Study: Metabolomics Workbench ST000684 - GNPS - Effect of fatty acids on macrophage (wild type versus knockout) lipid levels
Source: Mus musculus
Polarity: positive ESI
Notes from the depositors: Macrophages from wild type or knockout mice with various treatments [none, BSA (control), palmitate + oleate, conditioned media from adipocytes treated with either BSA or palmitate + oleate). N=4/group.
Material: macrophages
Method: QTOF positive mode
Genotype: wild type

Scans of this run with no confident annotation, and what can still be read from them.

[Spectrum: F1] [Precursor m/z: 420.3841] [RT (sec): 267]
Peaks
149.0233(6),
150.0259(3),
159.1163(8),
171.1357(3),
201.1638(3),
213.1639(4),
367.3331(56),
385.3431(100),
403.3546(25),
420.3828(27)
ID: Ion formula C27H50NO2+; adduct and structure open. This ion alone may not settle the call.

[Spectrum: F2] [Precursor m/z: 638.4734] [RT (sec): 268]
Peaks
59.0613(3),
301.1396(100) [C11H26O7P+],
301.1707(3),
360.3099(3),
453.3487(5),
523.4771(36),
603.4561(6),
620.4803(3),
620.4944(3),
638.4679(25) [C33H69NO8P+ precursor]
ID: C33H69NO8P+; most likely C33H65O8P as [M+NH4]+. No structure assigned. A better scan would help confirm this. (p = 0.73)

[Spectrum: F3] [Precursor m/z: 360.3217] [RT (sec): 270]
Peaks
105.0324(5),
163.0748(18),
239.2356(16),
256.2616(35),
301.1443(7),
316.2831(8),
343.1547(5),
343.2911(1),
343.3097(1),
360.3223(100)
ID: Ion formula C22H43NNaO+; adduct and structure open. This ion alone may not settle the call.

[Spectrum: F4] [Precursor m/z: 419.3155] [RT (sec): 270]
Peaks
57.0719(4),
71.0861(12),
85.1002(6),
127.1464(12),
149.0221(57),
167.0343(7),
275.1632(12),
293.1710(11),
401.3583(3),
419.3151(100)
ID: Ion formula probably C26H43O4+. This ion alone may not settle the call.

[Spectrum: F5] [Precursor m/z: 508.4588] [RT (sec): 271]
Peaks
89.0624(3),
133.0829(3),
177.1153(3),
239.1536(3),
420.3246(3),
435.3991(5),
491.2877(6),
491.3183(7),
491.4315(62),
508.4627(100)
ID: Ranked ion formulas (unconfirmed): C32H59N3Na+ (32% of fragment height). Top candidate: [M+Na]+ of C32H59N3. Neutral losses: NH3 to 491.4315.

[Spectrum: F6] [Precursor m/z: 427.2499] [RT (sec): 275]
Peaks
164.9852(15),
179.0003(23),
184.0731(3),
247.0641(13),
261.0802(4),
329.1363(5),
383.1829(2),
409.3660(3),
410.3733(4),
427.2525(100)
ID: Ranked ion formulas (unconfirmed): C23H39O5S+ (47% of fragment height).

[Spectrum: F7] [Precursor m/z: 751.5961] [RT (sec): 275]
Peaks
184.0726(8) [C5H15NO4P+],
256.2632(8) [C16H34NO+],
312.2902(2) [C19H38NO2+],
568.5289(22) [C35H70NO4+],
674.5098(1),
692.5217(34) [C37H75NO8P+ loss of C3H9N],
733.5889(1),
749.1954(2),
751.5952(100) [C40H84N2O8P+ precursor]
ID: Tentatively the lipid SM 35:0;O4 (C40H83N2O8P, [M+H]+). (p = 0.57)

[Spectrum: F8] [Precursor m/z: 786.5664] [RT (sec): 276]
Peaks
184.0725(12) [C5H15NO4P+],
311.2584(25) [C19H35O3+],
361.2754(19),
601.5049(3),
627.5046(2),
751.4982(1),
768.4891(1),
768.5515(37) [C43H79NO8P+ loss of H2O],
769.5026(9),
786.5586(100) [C43H81NO9P+ precursor]
ID: Ion formula probably C43H81NO9P+. A better scan would help confirm this. (p = 0.68)
